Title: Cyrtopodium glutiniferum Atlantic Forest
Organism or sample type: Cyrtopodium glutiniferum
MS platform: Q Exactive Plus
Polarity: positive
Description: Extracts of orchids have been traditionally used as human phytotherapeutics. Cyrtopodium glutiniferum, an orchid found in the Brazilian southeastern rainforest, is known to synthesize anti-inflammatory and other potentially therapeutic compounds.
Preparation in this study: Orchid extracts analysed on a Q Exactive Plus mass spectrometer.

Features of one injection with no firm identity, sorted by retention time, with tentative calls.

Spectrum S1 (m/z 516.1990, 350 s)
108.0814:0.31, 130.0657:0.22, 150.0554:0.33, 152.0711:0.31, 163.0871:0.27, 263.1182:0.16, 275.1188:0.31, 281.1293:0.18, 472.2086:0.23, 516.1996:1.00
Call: Likely formula C25H29N3O9 ([M+H]+, ion C25H30N3O9+). (p = 0.85).
Fragment ions: m/z 516.1996 precursor; m/z 281.1293 C17H17N2O2+; m/z 275.1188 C18H15N2O+; m/z 163.0871 C9H11N2O+; m/z 152.0711 C8H10NO2+; m/z 150.0554 C8H8NO2+; m/z 130.0657 C9H8N+; m/z 108.0814 C7H10N+
Structure candidates for C25H29N3O9 [M+H]+, most likely first: 0.21 Cc1ncc(COC2OC(CO)C(O)C(O)C2O)c(C2NC(C(=O)O)Cc3c2[nH]c2ccccc32)c1O (in silico); 0.79 none of these

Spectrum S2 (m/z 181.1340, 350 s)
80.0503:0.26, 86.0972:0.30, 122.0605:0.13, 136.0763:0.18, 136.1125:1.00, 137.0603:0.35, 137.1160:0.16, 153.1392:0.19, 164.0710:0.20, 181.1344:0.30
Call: Likely formula C10H16N2O ([M+H]+, ion C10H17N2O+). (p = 0.73).
Fragment ions: m/z 181.1344 precursor; m/z 153.1392 C9H17N2+ (loss of CO); m/z 136.1125 C9H14N+ (loss of CH3NO); m/z 136.0763 C8H10NO+ (loss of C2H7N); m/z 122.0605 C7H8NO+ (loss of C3H9N); m/z 86.0972 C5H12N+ (loss of C5H5NO); m/z 80.0503 C5H6N+
Structure candidates for C10H16N2O [M+H]+, most likely first: 0.19 NCCCCCn1cccc1C=O (in silico); 0.81 none of these

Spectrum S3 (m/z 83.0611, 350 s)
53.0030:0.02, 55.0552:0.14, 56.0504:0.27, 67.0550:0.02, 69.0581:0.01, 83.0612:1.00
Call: Tentative composition C4H7N2+. (p = 0.83).
Fragment ions: m/z 83.0612 precursor; m/z 56.0504 C3H6N+ (loss of HCN)
Structure candidates for C4H6N2 [M+H]+, most likely first: 0.09 Fomepizole, Cc1cn[nH]c1; 0.07 4-methylimidazole, Cc1cnc[nH]1; 0.05 1-Methylimidazole, Cn1ccnc1; 0.04 2-Methylimidazole, Cc1ncc[nH]1; 0.75 none of these

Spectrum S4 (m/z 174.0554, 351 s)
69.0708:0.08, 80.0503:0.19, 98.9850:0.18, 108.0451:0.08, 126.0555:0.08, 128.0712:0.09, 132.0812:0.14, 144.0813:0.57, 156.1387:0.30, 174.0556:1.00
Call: Tentative composition C10H8NO2+. This ion alone may not settle the call.

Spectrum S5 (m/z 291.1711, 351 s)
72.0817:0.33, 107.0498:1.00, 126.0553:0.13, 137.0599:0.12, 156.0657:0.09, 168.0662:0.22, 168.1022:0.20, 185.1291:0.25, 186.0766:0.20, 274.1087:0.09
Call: Likely formula C16H22N2O3 ([M+H]+, ion C16H23N2O3+). (p = 0.76).
Fragment ions: m/z 185.1291 C9H17N2O2+; m/z 168.1022 C9H14NO2+; m/z 168.0662 C8H10NO3+; m/z 156.0657 C7H10NO3+; m/z 137.0599 C8H9O2+; m/z 126.0553 C6H8NO2+; m/z 107.0498 C7H7O+; m/z 72.0817 C4H10N+

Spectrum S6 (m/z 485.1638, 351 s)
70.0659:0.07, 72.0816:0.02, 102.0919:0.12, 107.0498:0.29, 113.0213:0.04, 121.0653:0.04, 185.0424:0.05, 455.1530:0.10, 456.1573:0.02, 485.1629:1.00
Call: By mass alone: 121.0653 C8H9O+, 107.0498 C7H7O+, 102.0919 C5H12NO+, 72.0816 C4H10N+, 70.0659 C4H8N+. Commonly read as 70.0659 (proline immonium), though other structures fit. No formula scored well. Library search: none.

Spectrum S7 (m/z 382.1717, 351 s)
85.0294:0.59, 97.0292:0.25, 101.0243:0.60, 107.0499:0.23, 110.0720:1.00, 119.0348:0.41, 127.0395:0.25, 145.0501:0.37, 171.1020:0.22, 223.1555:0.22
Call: By mass alone: 127.0395 C6H7O3+, 119.0348 C4H7O4+, 110.0720 C5H8N3+, 107.0499 C7H7O+, 101.0243 C4H5O3+, 97.0292 C5H5O2+, 85.0294 C4H5O2+. Commonly read as 110.0720 (histidine immonium), though other structures fit. No formula scored well. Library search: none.

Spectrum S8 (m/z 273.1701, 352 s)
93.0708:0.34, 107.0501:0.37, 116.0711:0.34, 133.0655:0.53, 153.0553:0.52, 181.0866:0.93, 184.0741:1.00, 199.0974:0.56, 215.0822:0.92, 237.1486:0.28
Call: Mass differences fit 2 H2O to 237.1486. By mass alone: 93.0708 C7H9+. No formula scored well. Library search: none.

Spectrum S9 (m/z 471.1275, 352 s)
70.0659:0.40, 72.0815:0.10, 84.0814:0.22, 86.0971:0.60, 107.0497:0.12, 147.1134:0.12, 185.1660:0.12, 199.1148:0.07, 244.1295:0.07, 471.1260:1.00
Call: By mass alone: 147.1134 C6H15N2O2+, 107.0497 C7H7O+, 86.0971 C5H12N+, 84.0814 C5H10N+, 72.0815 C4H10N+, 70.0659 C4H8N+. Commonly read as 86.0971 (leucine or isoleucine immonium), 84.0814 (lysine or pipecolate immonium), 70.0659 (proline immonium), though other structures fit. Candidate ion formulas, none certain: C21H23N6O3S2+ (score 0.09, explains 85%). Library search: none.

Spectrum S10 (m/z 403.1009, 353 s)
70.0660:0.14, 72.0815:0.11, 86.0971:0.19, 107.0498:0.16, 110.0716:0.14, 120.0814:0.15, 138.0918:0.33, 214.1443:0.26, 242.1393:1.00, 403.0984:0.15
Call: By mass alone: 138.0918 C8H12NO+, 120.0814 C8H10N+, 110.0716 C5H8N3+, 107.0498 C7H7O+, 86.0971 C5H12N+, 72.0815 C4H10N+, 70.0660 C4H8N+. Commonly read as 120.0814 (phenylalanine immonium), 86.0971 (leucine or isoleucine immonium), though other structures fit. No formula scored well. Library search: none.

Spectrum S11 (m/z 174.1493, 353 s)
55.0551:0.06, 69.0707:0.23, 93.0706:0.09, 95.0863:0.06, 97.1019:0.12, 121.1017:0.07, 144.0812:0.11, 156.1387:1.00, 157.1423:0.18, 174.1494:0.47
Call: Tentatively 9-aminononanoic acid, NCCCCCCCCC(=O)O (C9H19NO2, [M+H]+). (p = 0.67).
Fragment ions: m/z 174.1494 precursor; m/z 156.1387 C9H18NO+ (loss of H2O); m/z 121.1017 C9H13+ (loss of 2 H2O + NH3); m/z 97.1019 C7H13+ (loss of C2H7NO2); m/z 95.0863 C7H11+ (loss of C2H9NO2); m/z 93.0706 C7H9+ (loss of C2H11NO2); m/z 69.0707 C5H9+; m/z 55.0551 C4H7+
Structure candidates for C9H19NO2 [M+H]+, most likely first: 0.67 9-aminononanoic acid, NCCCCCCCCC(=O)O; 0.33 none of these

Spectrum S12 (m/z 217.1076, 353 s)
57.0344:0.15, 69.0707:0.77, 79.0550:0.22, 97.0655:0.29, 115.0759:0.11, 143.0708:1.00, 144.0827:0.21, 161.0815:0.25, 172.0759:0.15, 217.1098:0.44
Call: Likely formula C10H16O5 ([M+H]+, ion C10H17O5+). (p = 0.74).
Fragment ions: m/z 217.1098 precursor; m/z 161.0815 C7H13O4+ (loss of C3H4O); m/z 143.0708 C7H11O3+ (loss of C3H6O2); m/z 115.0759 C6H11O2+; m/z 97.0655 C6H9O+; m/z 79.0550 C6H7+; m/z 69.0707 C5H9+; m/z 57.0344 C3H5O+

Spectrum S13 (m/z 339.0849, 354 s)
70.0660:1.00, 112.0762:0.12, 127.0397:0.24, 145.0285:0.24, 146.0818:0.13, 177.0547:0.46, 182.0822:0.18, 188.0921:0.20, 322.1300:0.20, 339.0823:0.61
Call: By mass alone: 146.0818 C6H12NO3+, 127.0397 C6H7O3+, 112.0762 C6H10NO+, 70.0660 C4H8N+. Commonly read as 70.0660 (proline immonium), though other structures fit. No formula scored well. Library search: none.

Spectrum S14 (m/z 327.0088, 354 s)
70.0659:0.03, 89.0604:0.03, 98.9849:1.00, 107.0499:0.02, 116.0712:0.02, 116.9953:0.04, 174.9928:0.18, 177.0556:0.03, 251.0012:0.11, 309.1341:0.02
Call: Tentative composition C9H19Cl3O4P+.

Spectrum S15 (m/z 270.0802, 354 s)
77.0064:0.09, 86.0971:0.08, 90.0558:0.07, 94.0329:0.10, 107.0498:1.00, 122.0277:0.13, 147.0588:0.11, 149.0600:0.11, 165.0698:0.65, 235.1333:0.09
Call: Likely formula C12H15NO4S ([M+H]+, ion C12H16NO4S+). Likely class: Carboxylic acids and derivatives. (p = 0.77).
Fragment ions: m/z 149.0600 C9H9O2+; m/z 122.0277 C3H8NO2S+; m/z 107.0498 C7H7O+; m/z 94.0329 C2H8NOS+; m/z 90.0558 C3H8NO2+; m/z 86.0971 C5H12N+; m/z 77.0064 C2H5OS+
